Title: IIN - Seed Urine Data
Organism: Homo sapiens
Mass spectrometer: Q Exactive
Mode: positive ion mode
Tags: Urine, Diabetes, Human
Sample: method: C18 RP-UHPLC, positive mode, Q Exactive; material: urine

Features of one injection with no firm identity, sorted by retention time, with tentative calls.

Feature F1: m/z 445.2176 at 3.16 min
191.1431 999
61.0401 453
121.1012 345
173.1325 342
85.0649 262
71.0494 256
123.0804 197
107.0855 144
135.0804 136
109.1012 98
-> Ranked ion formulas (unconfirmed): C20H33N2O9+ 0.66. Under C20H33N2O9+: peaks explained: 191.1431 C13H19O+, 173.1325 C13H17+, 135.0804 C9H11O+, 123.0804 C8H11O+, 121.1012 C9H13+, 109.1012 C8H13+, 107.0855 C8H11+, 85.0649 C5H9O+, 71.0494 C4H7O+. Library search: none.

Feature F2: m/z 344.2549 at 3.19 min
86.0965 999 C5H12N+
85.0285 568 C4H5O2+
199.1804 537 C11H23N2O+
227.1754 133 C12H23N2O2+
123.1168 106 C9H15+
60.0812 90 C3H10N+
81.0700 68 C6H9+
147.1168 51 C11H15+
165.1275 37
267.1588 35
-> Ion C17H34N3O4+, likely [M+H]+ of C17H33N3O4; structure open.

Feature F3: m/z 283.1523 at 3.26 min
130.0500 999
61.0401 810
223.1330 806 C13H19O3+
183.0894 742
81.0700 593 C6H9+
137.0962 592 C9H13O+
107.0854 570 C8H11+
247.1328 569 C15H19O3+
265.1422 543 C15H21O4+
123.0803 532 C8H11O+
-> Ion formula probably C15H23O5+. A better scan would help confirm this.

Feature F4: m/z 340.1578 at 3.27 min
137.0419 999 C8H9S+
340.1576 335 precursor
191.0702 146 C11H11O3+
60.0812 88 C3H10N+
233.0810 72 C13H13O4+
85.0285 63 C4H5O2+
138.0452 41
130.0862 32
144.1017 29
-> Ion C17H26NO4S+, likely [M]+ of C17H26NO4S; structure open.
Candidates for C17H26NO4S [M]+, with the chance of each: CSC(CC(=O)OC(CC(=O)O)C[N+](C)(C)C)c1ccccc1 (in silico) (0.16); none of these (0.84)

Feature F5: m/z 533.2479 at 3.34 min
217.1588 999 C15H21O+
235.1692 441 C15H23O2+
218.1623 280
236.1724 124
61.0400 105
367.1910 37
315.1468 36
473.2173 36
411.2026 30
349.1818 27
-> Ion formula probably C27H37N2O9+. A better scan would help confirm this.

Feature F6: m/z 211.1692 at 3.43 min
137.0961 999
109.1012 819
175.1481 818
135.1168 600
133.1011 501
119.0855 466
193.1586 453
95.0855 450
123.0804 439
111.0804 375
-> Precursor loses H2O to 193.1586, 2 H2O to 175.1481. By mass alone: 137.0961 C9H13O+, 135.1168 C10H15+, 123.0804 C8H11O+, 111.0804 C7H11O+, 109.1012 C8H13+, 95.0855 C7H11+. No confident formula. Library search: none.

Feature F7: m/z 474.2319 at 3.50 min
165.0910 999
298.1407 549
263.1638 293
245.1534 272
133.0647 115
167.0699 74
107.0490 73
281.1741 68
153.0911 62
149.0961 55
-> By mass alone: 149.0961 C10H13O+, 107.0490 C7H7O+. No confident formula. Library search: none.

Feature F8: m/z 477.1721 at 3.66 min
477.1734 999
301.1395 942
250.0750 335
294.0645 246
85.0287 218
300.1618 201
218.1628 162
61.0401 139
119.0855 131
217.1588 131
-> Ion formula probably C22H30NaO10+.

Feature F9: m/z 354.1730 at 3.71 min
191.1430 999 C13H19O+
69.0338 540 C4H5O+
130.0499 448 C5H8NO3+
118.0321 386 C4H8NOS+
76.0218 369 C2H6NS+
135.0803 308 C9H11O+
144.0478 302 C6H10NOS+
204.0689 212 C8H14NO3S+
146.0270 164 C5H8NO2S+
84.0445 158 C4H6NO+
-> Ion C18H28NO4S+, likely [M+H]+ of C18H27NO4S; structure open. Likely class: Carboxylic acids and derivatives.

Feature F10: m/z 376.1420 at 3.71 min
245.0477 999 C10H13O5S+
165.0910 620 C10H13O2+
261.1481 446
341.1055 206 C16H21O6S+
127.0754 175 C7H11O2+
147.0804 161 C10H11O+
121.0647 148 C8H9O+
243.1374 84
359.1154 82 C16H23O7S+
215.1434 59 C15H19O+
-> [M+NH4]+ of C16H22O7S; best candidate, uncertain: Cc1c(C)c2c(c(C)c1OS(=O)(=O)O)CCC(C)(CCC(=O)O)O2.
Candidates for C16H22O7S [M+NH4]+, with the chance of each: Cc1c(C)c2c(c(C)c1OS(=O)(=O)O)CCC(C)(CCC(=O)O)O2 (0.53); Cc1c(C)c(OS(=O)(=O)O)c(C)c(CCC2(C)CCC(=O)O2)c1O (0.14); none of these (0.33)

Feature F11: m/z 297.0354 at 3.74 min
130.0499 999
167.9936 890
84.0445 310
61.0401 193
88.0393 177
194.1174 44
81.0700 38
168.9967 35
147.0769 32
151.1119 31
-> Precursor loses C5H7NO3 to 167.9936. By mass alone: 88.0393 C3H6NO2+, 84.0445 C4H6NO+. Ranked ion formulas (unconfirmed): C12H13N2O3S2+ 0.31. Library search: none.

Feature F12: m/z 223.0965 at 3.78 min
181.0858 999 C10H13O3+
149.0233 442 C8H5O3+
93.0698 204 C7H9+
149.0962 152 C10H13O+
121.1011 132 C9H13+
95.0856 116 C7H11+
71.0858 102 C5H11+
205.1588 92
99.0804 89 C6H11O+
79.0543 87 C6H7+
-> Ion C12H15O4+, likely [M+H]+ of C12H14O4; structure open.

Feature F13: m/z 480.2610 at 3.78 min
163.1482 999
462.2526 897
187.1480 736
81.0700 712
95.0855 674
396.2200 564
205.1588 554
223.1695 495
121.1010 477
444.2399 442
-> Precursor loses 2 H2O to 444.2399. By mass alone: 163.1482 C12H19+, 121.1010 C9H13+, 95.0855 C7H11+, 81.0700 C6H9+. Ranked ion formulas (unconfirmed): C22H42NO8S+ 0.22. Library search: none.

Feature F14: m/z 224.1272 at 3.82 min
148.0838 999
149.0962 440 C10H13O+
93.0699 375 C7H9+
147.0805 307 C10H11O+
178.0977 193
121.1012 170 C9H13+
79.0544 136 C6H7+
149.0861 85
224.1266 80 precursor
114.0662 62
-> Ion formula C12H18NO3+; adduct and structure open. A better scan would help confirm this.

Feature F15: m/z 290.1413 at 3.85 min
123.1168 999 C9H15+
81.0700 823 C6H9+
85.0285 500 C4H5O2+
169.1223 355 C10H17O2+
67.0546 302 C5H7+
244.1364 249 C12H22NO2S+
86.0318 180
151.1117 177 C10H15O+
272.1311 143 C13H22NO3S+
290.1419 130 precursor
-> Ion formula probably C13H24NO4S+.

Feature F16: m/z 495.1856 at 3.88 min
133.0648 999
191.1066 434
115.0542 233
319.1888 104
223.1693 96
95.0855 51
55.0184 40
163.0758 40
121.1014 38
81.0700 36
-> By mass alone: 115.0542 C9H7+, 95.0855 C7H11+. No confident formula. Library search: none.

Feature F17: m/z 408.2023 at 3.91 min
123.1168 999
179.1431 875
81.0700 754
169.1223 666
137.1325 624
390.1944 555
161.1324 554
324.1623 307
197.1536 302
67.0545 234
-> Ranked ion formulas (unconfirmed): C21H30NO7+ 0.79. Top candidate: [M+H]+ of C21H29NO7. Under C21H30NO7+: assigned ions: 197.1536 C12H21O2+, 179.1431 C12H19O+, 169.1223 C10H17O2+, 161.1324 C12H17+, 137.1325 C10H17+, 123.1168 C9H15+, 81.0700 C6H9+, 67.0545 C5H7+. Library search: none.

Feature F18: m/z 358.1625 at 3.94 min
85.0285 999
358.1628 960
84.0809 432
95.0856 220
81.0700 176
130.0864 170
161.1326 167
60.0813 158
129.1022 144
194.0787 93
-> By mass alone: 161.1326 C12H17+, 130.0864 C6H12NO2+, 129.1022 C6H13N2O+, 95.0856 C7H11+, 85.0285 C4H5O2+, 84.0809 C5H10N+, 81.0700 C6H9+, 60.0813 C3H10N+. No confident formula. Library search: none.

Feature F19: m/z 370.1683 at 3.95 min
207.1380 999 C13H19O2+
122.0270 798 C3H8NO2S+
164.0376 506 C5H10NO3S+
69.0338 480 C4H5O+
84.0809 268 C5H10N+
137.0599 218 C8H9O2+
130.0864 181 C6H12NO2+
130.0499 169 C5H8NO3+
137.0959 164 C9H13O+
151.0757 132 C9H11O2+
-> Ion formula probably C18H28NO5S+.

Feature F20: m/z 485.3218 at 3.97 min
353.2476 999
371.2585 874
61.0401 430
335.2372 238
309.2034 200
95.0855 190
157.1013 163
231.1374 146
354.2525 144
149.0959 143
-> By mass alone: 157.1013 C12H13+, 149.0959 C10H13O+, 95.0855 C7H11+. Ranked ion formulas (unconfirmed): C25H45N2O7+ 0.37. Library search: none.

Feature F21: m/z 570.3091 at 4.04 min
510.2892 999 C27H44NO6S+
412.3211 951 C27H42NO2+
570.3121 764 precursor
161.1322 613 C12H17+
255.2108 607 C19H27+
353.1783 575 C19H29O4S+
299.2375 539 C21H31O+
430.3307 494 C27H44NO3+
121.0647 408 C8H9O+
165.0911 338 C10H13O2+
-> Ion C29H48NO8S+, likely [M+H]+ of C29H47NO8S; structure open. Likely class: Steroids and steroid derivatives.

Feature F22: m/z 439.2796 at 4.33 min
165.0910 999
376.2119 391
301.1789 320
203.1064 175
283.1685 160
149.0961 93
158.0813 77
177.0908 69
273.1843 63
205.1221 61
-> By mass alone: 158.0813 C7H12NO3+, 149.0961 C10H13O+. No confident formula. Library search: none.

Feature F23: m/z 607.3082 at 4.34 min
431.2766 999 C24H40NaO5+
607.3088 375 precursor
432.2800 125
449.2872 79 C24H42NaO6+
199.0212 44 C6H8NaO6+
-> [M+Na]+ of C30H48O11; probably Cholic acid glucuronide, CC(CCC(=O)O)C1CCC2C3C(O)CC4CC(OC5OC(C(=O)O)C(O)C(O)C5O)CCC4(C)C3CC(O)C12C or a near isomer. Likely class: Steroids and steroid derivatives.
Candidates for C30H48O11 [M+Na]+, with the chance of each: choloyl-24-O-(beta-glucuronate), CC(CCC(=O)OC1OC(C(=O)O)C(O)C(O)C1O)C1CCC2C3C(O)CC4CC(O)CCC4(C)C3CC(O)C12C (0.07); Cholic acid glucuronide, CC(CCC(=O)O)C1CCC2C3C(O)CC4CC(OC5OC(C(=O)O)C(O)C(O)C5O)CCC4(C)C3CC(O)C12C (0.04); none of these (0.89)

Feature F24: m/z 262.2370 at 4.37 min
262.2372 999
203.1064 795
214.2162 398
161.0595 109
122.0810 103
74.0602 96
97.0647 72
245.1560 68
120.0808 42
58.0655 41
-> By mass alone: 122.0810 C4H12NO3+, 74.0602 C3H8NO+, 58.0655 C3H8N+. No confident formula. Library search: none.

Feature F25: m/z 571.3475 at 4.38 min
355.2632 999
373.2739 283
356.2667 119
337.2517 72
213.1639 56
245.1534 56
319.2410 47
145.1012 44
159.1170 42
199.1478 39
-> Ion C30H51O10+, likely [M+H]+ of C30H50O10; structure open. Much of the strong signal is not assigned to this ion.

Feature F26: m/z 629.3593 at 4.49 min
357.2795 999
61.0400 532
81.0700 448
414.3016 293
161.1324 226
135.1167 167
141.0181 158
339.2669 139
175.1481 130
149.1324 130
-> By mass alone: 161.1324 C12H17+, 149.1324 C11H17+, 135.1167 C10H15+, 81.0700 C6H9+. No confident formula. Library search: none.

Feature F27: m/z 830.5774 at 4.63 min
407.2788 999 C24H39O5+
353.2473 882 C24H33O2+
389.2684 570 C24H37O4+
371.2579 331 C24H35O3+
307.2413 195 C23H31+
243.1374 173 C16H19O2+
335.2360 141 C24H31O+
408.2841 95
354.2518 51
372.2634 39
-> Ion formula probably C48H80NO10+. This ion alone may not settle the call.

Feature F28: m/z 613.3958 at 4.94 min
383.3314 999 C27H43O+
401.3410 345 C27H45O2+
81.0700 233 C6H9+
109.1012 215 C8H13+
175.1482 210 C13H19+
255.2108 207 C19H27+
201.1642 189 C15H21+
215.1799 169 C16H23+
365.3209 164
161.1322 161 C12H17+
-> Ion C33H57O10+, likely [M+H]+ of C33H56O10; structure open. Likely class: Steroids and steroid derivatives.

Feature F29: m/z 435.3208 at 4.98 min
357.2793 999 C24H37O2+
61.0401 661
149.1325 200 C11H17+
81.0702 175 C6H9+
339.2678 154 C24H35O+
175.1483 142 C13H19+
121.1012 141 C9H13+
95.0858 84 C7H11+
133.1013 82 C10H13+
109.1015 80 C8H13+
-> Ion C25H43N2O4+, likely [M+H]+ of C25H42N2O4; structure open. Likely class: Steroids and steroid derivatives.

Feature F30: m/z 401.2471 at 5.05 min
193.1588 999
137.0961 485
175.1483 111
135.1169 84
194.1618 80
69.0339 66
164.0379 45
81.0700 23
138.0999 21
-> Ranked ion formulas (unconfirmed): C28H33O2+ 0.70. Under C28H33O2+: fragments: 193.1588 C13H21O+, 175.1483 C13H19+, 137.0961 C9H13O+, 135.1169 C10H15+, 69.0339 C4H5O+. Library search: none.

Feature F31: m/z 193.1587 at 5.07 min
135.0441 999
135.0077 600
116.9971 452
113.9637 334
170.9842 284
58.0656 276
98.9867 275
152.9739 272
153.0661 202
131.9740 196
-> No confident formula. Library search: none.

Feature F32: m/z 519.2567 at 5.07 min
343.2254 999 C22H31O3+
103.0391 281 C4H7O3+
325.2136 164
87.0438 87 C4H7O2+
344.2291 85
133.0647 63 C9H9O+
161.0960 44 C11H13O+
435.5248 43
121.9251 37
136.9480 35
-> Ion formula probably C28H39O9+.

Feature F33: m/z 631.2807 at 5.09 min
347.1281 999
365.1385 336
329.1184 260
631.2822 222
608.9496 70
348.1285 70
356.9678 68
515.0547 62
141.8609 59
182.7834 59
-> Ranked ion formulas (unconfirmed): C27H43N4O13+ 0.33. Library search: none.

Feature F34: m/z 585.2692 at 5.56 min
253.1331 999 C16H17N2O+
345.1467 451 C21H19N3O2+•
238.1092 154 C15H14N2O+•
254.1394 127
454.3946 71
89.0697 62
59.9049 49
-> Ion C33H37N4O6+, likely [M+H]+ of C33H36N4O6; structure open. Likely class: Tetrapyrroles and derivatives.
Candidates for C33H36N4O6 [M+H]+, with the chance of each: C=CC1=C(C)C(=Cc2[nH]c(Cc3[nH]c(C=C4NC(=O)C(C)=C4CCC(=O)O)c(CCC(=O)O)c3C)c(C)c2C=C)NC1=O (0.14); C=CC1=C(C)C(=O)NC1=Cc1[nH]c(Cc2[nH]c(C=C3NC(=O)C(C)=C3CCC(=O)O)c(CCC(=O)O)c2C)c(C=C)c1C (0.07); C=C=c1c(C)c(O)[nH]c1=Cc1[nH]c(Cc2[nH]c(C=c3[nH]c(O)c(C)c3=CCC(=O)O)c(CCC(=O)O)c2C)c(C)c1C=C (0.04); none of these (0.75)
